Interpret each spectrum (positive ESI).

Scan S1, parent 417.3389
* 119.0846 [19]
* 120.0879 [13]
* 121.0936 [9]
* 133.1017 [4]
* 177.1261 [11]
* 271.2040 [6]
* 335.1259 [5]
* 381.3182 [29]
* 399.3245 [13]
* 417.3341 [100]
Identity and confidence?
The ion is C27H45O3+. Elutes at 74 s.

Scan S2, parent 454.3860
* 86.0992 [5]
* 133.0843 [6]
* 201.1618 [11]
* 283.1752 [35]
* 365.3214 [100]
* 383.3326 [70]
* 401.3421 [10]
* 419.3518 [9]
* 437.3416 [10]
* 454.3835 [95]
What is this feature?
Ion formula probably C27H52NO4+. This scan alone may not settle the call. Confidence 0.74. Elutes at 76 s.
Ranked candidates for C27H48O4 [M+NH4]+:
  5beta-cholestane-3alpha,7alpha,12alpha,26-tetrol, CC(CO)CCCC(C)C1CCC2C3C(O)CC4CC(O)CCC4(C)C3CC(O)C12C, p=7%
  Cholestane-3,7,12,25-tetrol, CC(CCCC(C)(C)O)C1CCC2C3C(O)CC4CC(O)CCC4(C)C3CC(O)C12C, p=6%
  5beta-Cholestane-3alpha,7alpha,12alpha,23-tetrol, CC(C)CC(O)CC(C)C1CCC2C3C(O)CC4CC(O)CCC4(C)C3CC(O)C12C, p=4%
  something else, p=83%
Peak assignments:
  454.3835 C27H52NO4+ precursor
  419.3518 C27H47O3+
  401.3421 C27H45O2+
  383.3326 C27H43O+
  365.3214 C27H41+
  201.1618 C15H21+

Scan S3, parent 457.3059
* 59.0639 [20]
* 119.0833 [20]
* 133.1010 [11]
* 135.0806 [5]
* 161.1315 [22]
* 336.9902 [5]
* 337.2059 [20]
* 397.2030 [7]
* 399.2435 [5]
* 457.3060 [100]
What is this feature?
By mass alone: 133.1010 C10H13+. Elutes at 76 s.

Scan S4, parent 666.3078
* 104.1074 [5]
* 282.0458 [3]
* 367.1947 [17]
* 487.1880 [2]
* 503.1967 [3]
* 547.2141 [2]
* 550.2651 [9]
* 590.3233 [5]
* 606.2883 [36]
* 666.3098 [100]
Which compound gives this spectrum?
By mass alone: 104.1074 C5H14NO+. Ranked ion formulas (unconfirmed): C40H44NO8+ (94% of fragment height). Elutes at 78 s.

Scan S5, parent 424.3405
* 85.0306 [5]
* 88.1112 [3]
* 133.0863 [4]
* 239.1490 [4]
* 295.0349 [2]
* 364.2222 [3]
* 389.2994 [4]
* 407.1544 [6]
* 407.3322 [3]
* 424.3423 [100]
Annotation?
Mass differences fit H2O + NH3 to 389.2994. By mass alone: 88.1112 C5H14N+. Elutes at 78 s.

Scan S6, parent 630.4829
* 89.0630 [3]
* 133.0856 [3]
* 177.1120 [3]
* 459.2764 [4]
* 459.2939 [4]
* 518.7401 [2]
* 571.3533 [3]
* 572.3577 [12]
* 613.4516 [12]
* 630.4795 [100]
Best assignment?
Ion C31H68NO11+, likely [M+NH4]+ of C31H64O11; structure open. Class: Organooxygen compounds. This scan alone may not settle the call. Confidence 0.91. Elutes at 82 s.
Ranked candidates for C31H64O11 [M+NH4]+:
  CCCCCCCCCCCOCCOCCOCCOCCOCCOCCOCCOCCOCCOCCO, p=20%
  CCCCCC(CCCCC)OCCOCCOCCOCCOCCOCCOCCOCCOCCOCCO, p=9%
  CCCCCCCCCC(C)OCCOCCOCCOCCOCCOCCOCCOCCOCCOCCO (in silico), p=6%
  something else, p=65%
Peak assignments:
  630.4795 C31H68NO11+ precursor
  613.4516 C31H65O11+
  459.2764 C20H43O11+
  177.1120 C8H17O4+
  133.0856 C6H13O3+

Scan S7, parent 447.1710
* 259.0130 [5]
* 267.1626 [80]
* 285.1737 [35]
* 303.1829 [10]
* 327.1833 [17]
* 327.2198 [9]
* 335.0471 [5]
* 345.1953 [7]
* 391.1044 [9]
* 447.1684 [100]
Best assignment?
Mass differences fit C4H8 to 391.1044. Ranked ion formulas (unconfirmed): C21H27N4O5S+ (87% of fragment height). Elutes at 89 s.

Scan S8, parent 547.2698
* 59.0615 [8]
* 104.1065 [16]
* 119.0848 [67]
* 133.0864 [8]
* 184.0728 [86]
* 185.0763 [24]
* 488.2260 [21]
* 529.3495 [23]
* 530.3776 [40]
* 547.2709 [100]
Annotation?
By mass alone: 104.1065 C5H14NO+, 59.0615 C2H7N2+. Elutes at 90 s.

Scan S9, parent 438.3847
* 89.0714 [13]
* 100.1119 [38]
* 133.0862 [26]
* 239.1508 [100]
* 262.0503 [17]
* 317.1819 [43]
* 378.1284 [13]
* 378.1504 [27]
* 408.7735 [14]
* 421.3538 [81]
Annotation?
Mass differences fit NH3 to 421.3538. By mass alone: 100.1119 C6H14N+, 89.0714 C3H9N2O+. Elutes at 97 s.

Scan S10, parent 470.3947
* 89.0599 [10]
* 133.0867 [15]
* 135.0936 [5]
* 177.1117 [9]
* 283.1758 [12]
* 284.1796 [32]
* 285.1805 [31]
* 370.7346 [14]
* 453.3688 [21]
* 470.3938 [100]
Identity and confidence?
Mass differences fit NH3 to 453.3688. By mass alone: 89.0599 C4H9O2+. Elutes at 99 s.

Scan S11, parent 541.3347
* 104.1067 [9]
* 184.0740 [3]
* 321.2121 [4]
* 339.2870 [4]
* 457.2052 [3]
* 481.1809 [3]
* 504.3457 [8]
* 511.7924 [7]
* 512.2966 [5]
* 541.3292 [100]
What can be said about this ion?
By mass alone: 104.1067 C5H14NO+. Elutes at 115 s.

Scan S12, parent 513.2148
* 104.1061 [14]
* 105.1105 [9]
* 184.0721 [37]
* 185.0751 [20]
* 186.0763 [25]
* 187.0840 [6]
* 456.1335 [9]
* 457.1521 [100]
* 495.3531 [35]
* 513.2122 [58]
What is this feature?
Mass differences fit C4H8 to 457.1521. By mass alone: 104.1061 C5H14NO+. Elutes at 123 s.

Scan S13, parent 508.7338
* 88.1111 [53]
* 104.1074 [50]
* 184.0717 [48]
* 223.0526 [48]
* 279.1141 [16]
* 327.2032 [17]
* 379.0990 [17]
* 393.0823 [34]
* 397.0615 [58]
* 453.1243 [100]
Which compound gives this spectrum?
By mass alone: 104.1074 C5H14NO+, 88.1111 C5H14N+. Elutes at 125 s.

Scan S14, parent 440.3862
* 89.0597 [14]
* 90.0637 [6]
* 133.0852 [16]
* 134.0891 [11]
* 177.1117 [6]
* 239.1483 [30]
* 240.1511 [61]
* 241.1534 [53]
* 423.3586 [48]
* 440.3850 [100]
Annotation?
Ion formula probably C23H52NO6+. The selected precursor is its M+2 isotope peak. Elutes at 127 s.

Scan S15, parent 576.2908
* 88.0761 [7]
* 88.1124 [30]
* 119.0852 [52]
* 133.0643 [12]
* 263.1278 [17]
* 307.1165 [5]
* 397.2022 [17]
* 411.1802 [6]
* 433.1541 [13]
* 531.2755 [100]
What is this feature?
By mass alone: 119.0852 C9H11+, 88.1124 C5H14N+, 88.0761 C4H10NO+. Elutes at 128 s.

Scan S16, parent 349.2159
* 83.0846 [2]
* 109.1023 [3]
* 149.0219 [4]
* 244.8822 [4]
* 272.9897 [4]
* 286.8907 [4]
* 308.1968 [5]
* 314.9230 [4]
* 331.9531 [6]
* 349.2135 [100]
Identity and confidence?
Ion formula probably C22H30NaO2+. This ion alone may not settle the call. Elutes at 129 s.

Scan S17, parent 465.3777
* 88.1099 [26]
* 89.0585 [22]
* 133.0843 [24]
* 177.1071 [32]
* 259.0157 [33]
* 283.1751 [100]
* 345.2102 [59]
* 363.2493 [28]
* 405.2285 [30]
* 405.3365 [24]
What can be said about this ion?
Ion formula probably C25H53O7+. This ion alone may not settle the call. Elutes at 130 s.

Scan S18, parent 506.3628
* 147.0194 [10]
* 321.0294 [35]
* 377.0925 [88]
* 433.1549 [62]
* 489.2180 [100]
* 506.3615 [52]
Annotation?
Ion formula probably C26H53NO6P+. Much of the strong signal is not assigned to this ion. Elutes at 130 s.

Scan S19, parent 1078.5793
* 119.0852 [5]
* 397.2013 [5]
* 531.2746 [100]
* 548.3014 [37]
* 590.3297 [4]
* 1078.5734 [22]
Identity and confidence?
Ion formula probably C66H80NO12+. This ion alone may not settle the call. Much of the strong signal is not assigned to this ion. Elutes at 131 s.

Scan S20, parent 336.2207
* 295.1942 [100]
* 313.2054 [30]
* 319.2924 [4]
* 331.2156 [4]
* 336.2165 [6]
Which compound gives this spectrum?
Ranked ion formulas (unconfirmed): C16H34NO4S+ (49% of fragment height). Elutes at 133 s.

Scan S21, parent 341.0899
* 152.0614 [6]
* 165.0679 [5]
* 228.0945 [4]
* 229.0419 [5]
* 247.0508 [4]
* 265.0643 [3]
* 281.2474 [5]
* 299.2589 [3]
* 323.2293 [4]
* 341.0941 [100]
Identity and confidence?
No confident match or formula. Elutes at 173 s.

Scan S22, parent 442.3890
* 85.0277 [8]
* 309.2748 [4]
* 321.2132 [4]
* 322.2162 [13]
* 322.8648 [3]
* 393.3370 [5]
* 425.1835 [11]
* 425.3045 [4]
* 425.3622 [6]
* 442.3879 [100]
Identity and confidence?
Mass differences fit NH3 to 425.3622. Elutes at 178 s.

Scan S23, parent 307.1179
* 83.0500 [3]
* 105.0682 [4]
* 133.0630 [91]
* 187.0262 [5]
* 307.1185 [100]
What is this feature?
The ion is C16H19O6+. This scan alone may not settle the call. Confidence 0.95. Elutes at 183 s.
Peak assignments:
  307.1185 C16H19O6+ precursor
  133.0630 C9H9O+

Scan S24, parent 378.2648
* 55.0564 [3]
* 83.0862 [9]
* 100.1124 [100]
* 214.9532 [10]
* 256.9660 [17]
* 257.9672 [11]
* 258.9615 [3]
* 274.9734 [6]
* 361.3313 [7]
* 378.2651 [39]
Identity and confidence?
Ion C22H36NO4+, likely [M+H]+ of C22H35NO4; structure open. Confidence 0.84. Elutes at 184 s.
Ranked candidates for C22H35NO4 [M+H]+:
  CCCCCCCCOC(=O)c1ccccc1C(=O)OCCN(CC)CC, p=17%
  something else, p=83%
Peak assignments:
  378.2651 C22H36NO4+ precursor
  100.1124 C6H14N+
  83.0862 C6H11+

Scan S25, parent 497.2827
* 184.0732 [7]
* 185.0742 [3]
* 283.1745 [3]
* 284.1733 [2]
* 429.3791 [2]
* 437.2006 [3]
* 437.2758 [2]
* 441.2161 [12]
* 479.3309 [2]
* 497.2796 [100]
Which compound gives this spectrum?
Mass differences fit C4H8 to 441.2161. Elutes at 189 s.

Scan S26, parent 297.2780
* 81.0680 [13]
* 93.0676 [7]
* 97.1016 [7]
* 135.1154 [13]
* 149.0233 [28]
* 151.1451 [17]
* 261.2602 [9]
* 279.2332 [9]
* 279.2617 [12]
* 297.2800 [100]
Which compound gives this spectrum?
Ion formula probably C19H37O2+. Elutes at 193 s.

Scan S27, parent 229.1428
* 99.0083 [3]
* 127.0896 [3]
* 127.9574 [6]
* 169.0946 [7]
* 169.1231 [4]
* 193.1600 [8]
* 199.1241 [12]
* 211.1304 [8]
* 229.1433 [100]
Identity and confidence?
Mass differences fit H2O to 211.1304. By mass alone: 169.1231 C10H17O2+, 99.0083 C4H3O3+. Elutes at 206 s.

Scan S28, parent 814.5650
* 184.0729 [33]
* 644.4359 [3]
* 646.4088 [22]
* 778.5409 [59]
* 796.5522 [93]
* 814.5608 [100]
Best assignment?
Ion formula probably C44H81NO10P+. Class: Glycerophospholipids. Confidence 0.83. Elutes at 208 s.
Peak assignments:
  814.5608 C44H81NO10P+ precursor
  796.5522 C44H79NO9P+
  646.4088 C33H61NO9P+
  184.0729 C5H15NO4P+

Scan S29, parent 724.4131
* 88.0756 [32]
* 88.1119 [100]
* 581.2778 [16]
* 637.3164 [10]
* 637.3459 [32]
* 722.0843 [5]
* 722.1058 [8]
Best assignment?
By mass alone: 88.1119 C5H14N+, 88.0756 C4H10NO+. Elutes at 210 s.

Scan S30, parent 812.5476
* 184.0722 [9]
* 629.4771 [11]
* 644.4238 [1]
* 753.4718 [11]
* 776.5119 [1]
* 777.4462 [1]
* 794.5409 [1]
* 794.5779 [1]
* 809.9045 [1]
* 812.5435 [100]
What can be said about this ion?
Ion formula probably C42H80NNaO10P+. This ion alone may not settle the call. Confidence 0.78. Elutes at 223 s.
Peak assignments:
  812.5435 C42H80NNaO10P+ precursor
  753.4718 C39H71NaO10P+

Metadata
Sample origin: Ovis aries
This injection: dose: medium; treatment: gestational BPA; material: plasma
Data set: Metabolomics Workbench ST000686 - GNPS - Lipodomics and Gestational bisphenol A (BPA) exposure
